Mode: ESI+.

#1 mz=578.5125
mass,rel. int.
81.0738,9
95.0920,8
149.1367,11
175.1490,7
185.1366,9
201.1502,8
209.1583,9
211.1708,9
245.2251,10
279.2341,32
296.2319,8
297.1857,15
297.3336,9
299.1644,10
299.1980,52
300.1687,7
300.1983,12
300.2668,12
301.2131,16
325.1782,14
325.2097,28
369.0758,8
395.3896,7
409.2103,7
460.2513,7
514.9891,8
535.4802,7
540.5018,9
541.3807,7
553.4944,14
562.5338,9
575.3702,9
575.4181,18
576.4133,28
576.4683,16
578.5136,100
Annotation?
Composition C34H69NNaO4+; not identified further. This ion alone may not settle the call. RT = 580 s

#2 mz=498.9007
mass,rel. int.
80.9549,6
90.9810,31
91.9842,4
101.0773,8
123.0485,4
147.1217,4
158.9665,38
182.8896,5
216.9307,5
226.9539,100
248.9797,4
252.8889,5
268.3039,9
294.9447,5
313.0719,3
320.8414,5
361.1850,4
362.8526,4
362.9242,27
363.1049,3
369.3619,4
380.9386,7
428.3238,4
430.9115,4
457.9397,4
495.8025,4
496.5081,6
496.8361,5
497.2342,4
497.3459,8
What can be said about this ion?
Likely inorganic or metal-containing ion. Confidence 0.80. RT = 592 s

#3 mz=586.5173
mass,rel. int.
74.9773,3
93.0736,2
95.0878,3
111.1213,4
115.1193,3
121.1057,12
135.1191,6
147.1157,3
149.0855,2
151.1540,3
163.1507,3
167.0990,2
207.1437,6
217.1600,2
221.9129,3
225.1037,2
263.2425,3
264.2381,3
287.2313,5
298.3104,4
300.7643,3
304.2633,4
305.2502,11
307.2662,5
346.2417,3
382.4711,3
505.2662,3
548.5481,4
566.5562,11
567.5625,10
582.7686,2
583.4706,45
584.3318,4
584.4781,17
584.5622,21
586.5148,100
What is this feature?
Composition C36H69NNaO3+; not identified further. This ion alone may not settle the call. RT = 587 s

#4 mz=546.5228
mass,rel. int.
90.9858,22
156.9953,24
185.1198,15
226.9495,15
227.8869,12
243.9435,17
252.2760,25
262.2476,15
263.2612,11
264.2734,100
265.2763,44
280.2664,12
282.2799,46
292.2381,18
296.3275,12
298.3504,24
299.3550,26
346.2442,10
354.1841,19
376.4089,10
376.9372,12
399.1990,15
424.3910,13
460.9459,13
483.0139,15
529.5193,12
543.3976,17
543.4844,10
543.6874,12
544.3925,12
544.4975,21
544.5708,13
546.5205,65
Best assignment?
Tentative composition C36H68NO2+. Some main peaks are unassigned, so the spectrum may be mixed. RT = 587 s

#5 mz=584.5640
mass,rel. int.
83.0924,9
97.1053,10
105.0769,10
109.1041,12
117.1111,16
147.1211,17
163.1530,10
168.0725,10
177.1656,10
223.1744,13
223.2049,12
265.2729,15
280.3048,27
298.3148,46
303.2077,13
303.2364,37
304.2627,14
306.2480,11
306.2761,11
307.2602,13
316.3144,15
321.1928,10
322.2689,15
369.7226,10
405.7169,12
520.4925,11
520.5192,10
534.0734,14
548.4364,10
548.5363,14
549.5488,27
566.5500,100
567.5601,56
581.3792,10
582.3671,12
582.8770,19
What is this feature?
Tentative composition C36H74NO4+. RT = 586 s

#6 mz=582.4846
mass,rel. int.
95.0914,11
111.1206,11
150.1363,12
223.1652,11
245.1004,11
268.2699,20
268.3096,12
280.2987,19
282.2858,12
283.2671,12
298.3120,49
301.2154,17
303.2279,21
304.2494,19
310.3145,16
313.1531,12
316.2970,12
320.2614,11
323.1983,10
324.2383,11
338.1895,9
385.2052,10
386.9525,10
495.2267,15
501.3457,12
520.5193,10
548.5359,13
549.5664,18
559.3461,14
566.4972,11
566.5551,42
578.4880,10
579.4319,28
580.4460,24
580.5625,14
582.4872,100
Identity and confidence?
Tentative composition C36H65NNaO3+. This ion alone may not settle the call. Some main peaks are unassigned, so the spectrum may be mixed. RT = 584 s

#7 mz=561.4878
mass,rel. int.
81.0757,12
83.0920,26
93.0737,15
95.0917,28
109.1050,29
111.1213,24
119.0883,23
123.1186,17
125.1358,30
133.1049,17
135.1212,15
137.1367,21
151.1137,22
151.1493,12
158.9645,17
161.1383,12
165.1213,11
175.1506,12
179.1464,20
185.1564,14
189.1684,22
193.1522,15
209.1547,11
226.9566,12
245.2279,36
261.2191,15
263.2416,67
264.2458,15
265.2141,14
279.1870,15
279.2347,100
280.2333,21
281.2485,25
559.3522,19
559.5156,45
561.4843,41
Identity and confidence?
Composition C34H66NaO4+; not identified further. This ion alone may not settle the call. Some main peaks are unassigned, so the spectrum may be mixed. RT = 581 s

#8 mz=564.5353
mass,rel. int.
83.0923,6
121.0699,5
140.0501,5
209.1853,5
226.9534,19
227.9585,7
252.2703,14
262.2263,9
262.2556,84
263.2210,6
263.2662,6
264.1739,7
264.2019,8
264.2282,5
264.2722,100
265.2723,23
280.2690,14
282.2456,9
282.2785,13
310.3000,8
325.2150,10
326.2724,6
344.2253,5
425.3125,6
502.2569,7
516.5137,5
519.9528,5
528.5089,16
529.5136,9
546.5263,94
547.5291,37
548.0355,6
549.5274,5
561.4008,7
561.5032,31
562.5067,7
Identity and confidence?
Composition C36H70NO3+; not identified further. Some main peaks are unassigned, so the spectrum may be mixed. RT = 589 s

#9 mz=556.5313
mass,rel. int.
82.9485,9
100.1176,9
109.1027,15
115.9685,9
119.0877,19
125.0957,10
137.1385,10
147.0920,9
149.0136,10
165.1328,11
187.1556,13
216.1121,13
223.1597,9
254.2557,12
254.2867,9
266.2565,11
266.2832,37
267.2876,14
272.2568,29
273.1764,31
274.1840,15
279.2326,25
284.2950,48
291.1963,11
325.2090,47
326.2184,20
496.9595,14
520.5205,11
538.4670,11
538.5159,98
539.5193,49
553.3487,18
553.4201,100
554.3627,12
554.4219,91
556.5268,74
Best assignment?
Tentative composition C34H70NO4+. Some main peaks are unassigned, so the spectrum may be mixed. RT = 579 s

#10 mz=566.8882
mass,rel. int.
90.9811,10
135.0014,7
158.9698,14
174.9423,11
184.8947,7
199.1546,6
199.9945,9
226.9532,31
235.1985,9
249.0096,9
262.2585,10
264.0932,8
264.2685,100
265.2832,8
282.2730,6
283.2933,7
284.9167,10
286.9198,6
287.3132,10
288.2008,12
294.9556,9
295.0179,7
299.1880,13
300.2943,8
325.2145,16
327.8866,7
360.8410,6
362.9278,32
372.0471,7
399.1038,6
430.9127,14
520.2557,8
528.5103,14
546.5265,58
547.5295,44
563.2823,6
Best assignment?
Likely inorganic or metal-containing ion. A better scan would help confirm this. Confidence 0.77. RT = 591 s

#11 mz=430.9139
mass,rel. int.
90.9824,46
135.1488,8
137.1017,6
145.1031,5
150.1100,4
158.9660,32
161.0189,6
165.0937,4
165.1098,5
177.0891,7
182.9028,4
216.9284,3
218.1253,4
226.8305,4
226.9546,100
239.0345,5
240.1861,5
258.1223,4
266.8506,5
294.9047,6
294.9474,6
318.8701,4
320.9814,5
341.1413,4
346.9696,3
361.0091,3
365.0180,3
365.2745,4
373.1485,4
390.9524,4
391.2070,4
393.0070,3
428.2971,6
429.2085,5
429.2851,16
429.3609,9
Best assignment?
Likely inorganic or metal-containing ion. A better scan would help confirm this. Confidence 0.78. RT = 593 s

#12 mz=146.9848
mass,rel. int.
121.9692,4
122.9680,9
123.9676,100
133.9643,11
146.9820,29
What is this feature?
Likely inorganic or metal-containing ion. A better scan would help confirm this. Confidence 0.60. RT = 586 s

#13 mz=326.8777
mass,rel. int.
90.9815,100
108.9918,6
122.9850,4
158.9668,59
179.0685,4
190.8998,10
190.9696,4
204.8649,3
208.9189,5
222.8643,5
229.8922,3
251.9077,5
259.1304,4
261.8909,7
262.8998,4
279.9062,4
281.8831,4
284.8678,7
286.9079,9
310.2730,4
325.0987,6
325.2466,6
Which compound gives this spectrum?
Likely salt cluster ion: C2H4O4Cl2F3Na3K+. A better scan would help confirm this. Confidence 0.95. RT = 588 s

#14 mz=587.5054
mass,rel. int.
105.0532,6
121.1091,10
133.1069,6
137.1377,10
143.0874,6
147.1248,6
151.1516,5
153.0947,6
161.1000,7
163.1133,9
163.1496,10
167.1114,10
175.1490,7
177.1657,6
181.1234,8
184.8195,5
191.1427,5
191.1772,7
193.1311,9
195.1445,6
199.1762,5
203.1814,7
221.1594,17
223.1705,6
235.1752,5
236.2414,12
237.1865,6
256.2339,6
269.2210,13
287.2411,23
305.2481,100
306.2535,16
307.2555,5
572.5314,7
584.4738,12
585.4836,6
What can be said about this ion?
Composition C38H67O4+; not identified further. RT = 590 s

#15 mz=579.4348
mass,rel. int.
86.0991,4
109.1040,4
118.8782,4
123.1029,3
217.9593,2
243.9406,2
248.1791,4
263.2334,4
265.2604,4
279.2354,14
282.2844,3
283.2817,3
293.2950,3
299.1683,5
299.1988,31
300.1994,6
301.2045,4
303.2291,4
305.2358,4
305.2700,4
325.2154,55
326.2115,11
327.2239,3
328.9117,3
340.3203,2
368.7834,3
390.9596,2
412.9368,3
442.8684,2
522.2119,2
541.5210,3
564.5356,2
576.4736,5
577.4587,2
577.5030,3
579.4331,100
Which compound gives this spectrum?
Ion C36H60NaO4+, likely [M+Na]+ of C36H60O4; structure open. A better scan would help confirm this. Confidence 0.70. RT = 579 s.
Structure candidates for C36H60O4 [M+Na]+, most likely first: CCC=CCC=CCC=CCC=CCC=CCCCC(=O)OC(CCCCCCCCCCCCC)CC(=O)O: 9% | CCC=CCC=CCC=CCC=CCC=CCCCC(=O)OC(CCCCCCCC)CCCCCCC(=O)O: 7% | CCC=CCC=CCC=CCC=CCC=CCCCC(=O)OC(CCCCCCC)CCCCCCCC(=O)O: 6% | CCC=CCC=CCC=CCC=CCC=CCCCC(=O)OC(CCCCCC)CCCCCCCCC(=O)O: 5% | CCC=CCC=CCC=CCC=CCC=CCCCC(=O)OC(CCCCCCCCC)CCCCCC(=O)O: 4% | not listed: 69%
Peak assignments: 263.2334: C16H32NaO+ | 303.2291: C18H32NaO2+ | 305.2700: C17H37O4+ | 579.4331: C36H60NaO4+ precursor

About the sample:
Species: Homo sapiens
Mass spectrometer: impact
This injection: clinical group: healthy; time: day 18; method: C18 reverse phase, ESI positive, Maxis Impact HD; extract: ethanol-water (9:1); material: feces
Project: Malawi Legume Study
